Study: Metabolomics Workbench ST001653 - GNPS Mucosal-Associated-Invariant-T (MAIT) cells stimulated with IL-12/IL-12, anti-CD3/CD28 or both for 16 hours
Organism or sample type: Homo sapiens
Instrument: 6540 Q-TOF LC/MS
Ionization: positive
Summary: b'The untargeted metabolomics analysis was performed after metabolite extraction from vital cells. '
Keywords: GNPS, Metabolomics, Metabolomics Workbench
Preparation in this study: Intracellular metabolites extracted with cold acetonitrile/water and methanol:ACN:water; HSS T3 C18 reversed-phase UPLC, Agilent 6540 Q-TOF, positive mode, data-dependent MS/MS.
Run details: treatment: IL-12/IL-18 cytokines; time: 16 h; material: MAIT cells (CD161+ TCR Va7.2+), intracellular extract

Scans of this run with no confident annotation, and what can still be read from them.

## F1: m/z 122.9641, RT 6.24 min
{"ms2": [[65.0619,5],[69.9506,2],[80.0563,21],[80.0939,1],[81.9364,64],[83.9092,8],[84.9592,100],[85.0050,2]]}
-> Reads as inorganic or metal-containing ion. (p = 0.80)

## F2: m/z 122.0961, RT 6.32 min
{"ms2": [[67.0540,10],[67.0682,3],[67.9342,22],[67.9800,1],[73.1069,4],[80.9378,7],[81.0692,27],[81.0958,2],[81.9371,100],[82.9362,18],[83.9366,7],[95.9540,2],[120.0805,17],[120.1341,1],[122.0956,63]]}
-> Best ion formula, uncertain: C8H12N+. Much of the strong signal is not assigned to this ion.

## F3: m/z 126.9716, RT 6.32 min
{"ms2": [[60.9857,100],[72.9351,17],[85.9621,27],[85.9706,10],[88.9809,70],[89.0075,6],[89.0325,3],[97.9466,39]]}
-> Reads as inorganic or metal-containing ion. (p = 0.65)

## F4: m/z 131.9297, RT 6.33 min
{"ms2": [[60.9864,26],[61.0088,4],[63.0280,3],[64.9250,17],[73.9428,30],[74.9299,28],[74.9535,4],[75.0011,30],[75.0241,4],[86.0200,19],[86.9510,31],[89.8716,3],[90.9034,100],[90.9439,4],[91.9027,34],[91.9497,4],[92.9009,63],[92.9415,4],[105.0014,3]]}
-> Reads as inorganic or metal-containing ion. (p = 0.65)

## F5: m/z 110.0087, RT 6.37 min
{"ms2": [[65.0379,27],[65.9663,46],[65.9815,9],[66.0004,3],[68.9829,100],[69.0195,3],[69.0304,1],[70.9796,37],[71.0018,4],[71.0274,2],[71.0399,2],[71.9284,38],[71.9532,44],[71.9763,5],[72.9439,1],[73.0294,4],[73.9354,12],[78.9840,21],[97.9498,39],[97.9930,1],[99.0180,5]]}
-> Reads as inorganic or metal-containing ion. (p = 0.65)

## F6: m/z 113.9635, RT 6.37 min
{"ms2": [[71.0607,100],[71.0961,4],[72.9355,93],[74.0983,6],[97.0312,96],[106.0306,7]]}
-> Reads as inorganic or metal-containing ion. A better scan would help confirm this. (p = 0.74)

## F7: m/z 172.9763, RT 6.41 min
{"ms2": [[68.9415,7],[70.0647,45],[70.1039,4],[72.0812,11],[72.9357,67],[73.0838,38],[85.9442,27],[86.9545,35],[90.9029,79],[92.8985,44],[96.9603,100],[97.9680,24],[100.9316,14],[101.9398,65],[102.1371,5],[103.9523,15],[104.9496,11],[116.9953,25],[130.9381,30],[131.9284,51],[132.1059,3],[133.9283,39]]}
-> Reads as inorganic or metal-containing ion. (p = 0.80)

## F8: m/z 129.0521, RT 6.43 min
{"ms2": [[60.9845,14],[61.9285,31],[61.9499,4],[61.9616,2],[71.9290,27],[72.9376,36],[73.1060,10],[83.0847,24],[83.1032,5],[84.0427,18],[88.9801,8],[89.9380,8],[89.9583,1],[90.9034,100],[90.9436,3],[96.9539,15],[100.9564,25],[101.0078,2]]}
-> Reads as inorganic or metal-containing ion. A better scan would help confirm this. (p = 0.78)

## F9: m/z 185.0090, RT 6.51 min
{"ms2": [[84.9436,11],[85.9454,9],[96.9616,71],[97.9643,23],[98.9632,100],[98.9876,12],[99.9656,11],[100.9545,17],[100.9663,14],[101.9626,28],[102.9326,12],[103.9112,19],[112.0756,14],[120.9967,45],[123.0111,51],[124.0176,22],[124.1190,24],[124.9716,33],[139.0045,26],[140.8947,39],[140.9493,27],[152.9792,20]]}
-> Reads as inorganic or metal-containing ion. (p = 0.65)

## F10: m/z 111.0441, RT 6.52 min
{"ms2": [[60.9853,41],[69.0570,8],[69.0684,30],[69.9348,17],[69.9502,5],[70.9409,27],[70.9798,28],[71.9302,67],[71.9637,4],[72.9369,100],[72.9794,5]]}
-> C6H7O2+; most likely C6H6O2 as [M+H]+. No structure assigned. Much of the strong signal is not assigned to this ion.

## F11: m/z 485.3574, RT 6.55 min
{"ms2": [[65.9005,3],[93.1291,4],[111.0439,14,"C6H7O2+"],[142.1347,4],[166.1565,16],[169.0994,17],[184.1685,100,"C11H22NO+"],[184.2034,7],[185.1719,42],[191.7860,7],[267.9761,6],[285.1825,20],[308.8848,7],[358.9984,5],[385.2569,3],[398.9116,3],[417.7274,3],[426.9360,3],[452.7628,8],[461.7720,4],[472.3357,3],[485.3581,77,"C26H49N2O6+ (precursor)"]]}
-> Best ion formula, uncertain: C26H49N2O6+. (p = 0.60).
Chance of each structure for C26H48N2O6 [M+H]+: CC(C)C1CC(OC(=O)CCC(=O)OC2CC(C(C)C)N(O)C(C(C)C)C2)CC(C(C)C)N1O 0.15; CC(O)N1C(C)(C)CC(OC(=O)CCC(=O)OC2CC(C)(C)N(C(C)O)C(C)(C)C2)CC1(C)C 0.08; CC1(C)CC(OC(=O)CCC(=O)OC2CC(C)(C)N(CCO)C(C)(C)C2)CC(C)(C)N1CCO 0.07; CCON1C(C)(C)CC(OC(=O)CCC(=O)OC2CC(C)(C)N(OCC)C(C)(C)C2)CC1(C)C 0.05; other 0.65

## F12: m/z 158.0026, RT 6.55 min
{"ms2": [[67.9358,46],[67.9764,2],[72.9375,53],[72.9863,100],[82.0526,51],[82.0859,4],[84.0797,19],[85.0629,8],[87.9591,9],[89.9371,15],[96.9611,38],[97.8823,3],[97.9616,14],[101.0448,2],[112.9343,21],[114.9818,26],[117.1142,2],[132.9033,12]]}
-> Reads as inorganic or metal-containing ion. (p = 0.65)

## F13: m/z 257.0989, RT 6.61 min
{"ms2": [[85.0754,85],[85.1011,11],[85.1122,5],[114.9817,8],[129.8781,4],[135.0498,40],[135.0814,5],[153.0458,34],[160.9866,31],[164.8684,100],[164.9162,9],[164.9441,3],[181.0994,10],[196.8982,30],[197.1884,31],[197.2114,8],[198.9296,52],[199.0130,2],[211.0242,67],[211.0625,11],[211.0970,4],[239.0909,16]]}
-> Unknown.

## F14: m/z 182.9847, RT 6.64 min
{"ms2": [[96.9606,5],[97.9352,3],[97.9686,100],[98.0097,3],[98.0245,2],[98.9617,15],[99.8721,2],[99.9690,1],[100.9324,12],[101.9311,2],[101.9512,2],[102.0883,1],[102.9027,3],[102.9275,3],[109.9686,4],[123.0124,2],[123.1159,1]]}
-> Reads as inorganic or metal-containing ion. (p = 0.80)

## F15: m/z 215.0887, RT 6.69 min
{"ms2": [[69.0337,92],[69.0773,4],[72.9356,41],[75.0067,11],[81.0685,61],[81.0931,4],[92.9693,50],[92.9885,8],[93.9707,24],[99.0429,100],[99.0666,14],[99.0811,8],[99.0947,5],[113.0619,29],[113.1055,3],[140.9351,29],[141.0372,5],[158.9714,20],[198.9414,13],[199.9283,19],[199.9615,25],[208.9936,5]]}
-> Best ion formula, uncertain: C14H15S+. A better scan would help confirm this. Much of the strong signal is not assigned to this ion.

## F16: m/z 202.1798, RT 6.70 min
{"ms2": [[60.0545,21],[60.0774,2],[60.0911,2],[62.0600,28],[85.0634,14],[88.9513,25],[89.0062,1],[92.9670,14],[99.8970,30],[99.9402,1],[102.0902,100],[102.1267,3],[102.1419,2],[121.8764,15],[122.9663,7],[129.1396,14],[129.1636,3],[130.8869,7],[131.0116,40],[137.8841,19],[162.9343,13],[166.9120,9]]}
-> Likely 4-Hydroxy-1-(2-hydroxyethyl)-2,2,6,6-tetramethylpiperidine, CC1(C)CC(O)CC(C)(C)N1CCO (C11H23NO2, [M+H]+). Much of the strong signal is not assigned to this ion.

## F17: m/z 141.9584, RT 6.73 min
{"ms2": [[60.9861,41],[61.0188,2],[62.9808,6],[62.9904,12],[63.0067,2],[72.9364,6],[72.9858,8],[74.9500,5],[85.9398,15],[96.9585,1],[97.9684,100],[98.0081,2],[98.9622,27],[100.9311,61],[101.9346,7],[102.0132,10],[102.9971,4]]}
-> Reads as inorganic or metal-containing ion. (p = 0.80)

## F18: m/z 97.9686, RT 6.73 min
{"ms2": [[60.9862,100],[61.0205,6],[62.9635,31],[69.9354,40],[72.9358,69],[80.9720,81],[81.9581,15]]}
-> Reads as inorganic or metal-containing ion. (p = 0.80)

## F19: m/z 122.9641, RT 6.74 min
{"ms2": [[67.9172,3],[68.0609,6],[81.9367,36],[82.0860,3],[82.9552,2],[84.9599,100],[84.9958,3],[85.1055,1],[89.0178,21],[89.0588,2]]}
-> Reads as inorganic or metal-containing ion. (p = 0.80)

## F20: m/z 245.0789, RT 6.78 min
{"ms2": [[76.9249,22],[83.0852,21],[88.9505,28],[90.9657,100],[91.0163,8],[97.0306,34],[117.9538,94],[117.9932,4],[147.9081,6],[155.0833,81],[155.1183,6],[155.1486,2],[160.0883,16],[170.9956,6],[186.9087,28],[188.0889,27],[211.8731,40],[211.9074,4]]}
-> No annotation.

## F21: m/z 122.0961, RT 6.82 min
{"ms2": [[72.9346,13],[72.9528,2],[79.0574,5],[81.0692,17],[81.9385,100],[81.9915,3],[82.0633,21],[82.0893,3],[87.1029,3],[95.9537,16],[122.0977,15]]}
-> Best ion formula, uncertain: C8H12N+. Much of the strong signal is not assigned to this ion.

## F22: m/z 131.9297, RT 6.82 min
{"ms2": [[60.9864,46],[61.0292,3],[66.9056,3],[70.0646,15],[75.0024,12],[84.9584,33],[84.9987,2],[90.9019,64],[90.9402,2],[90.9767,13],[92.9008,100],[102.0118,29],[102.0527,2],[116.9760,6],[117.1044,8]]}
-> Reads as inorganic or metal-containing ion. (p = 0.80)
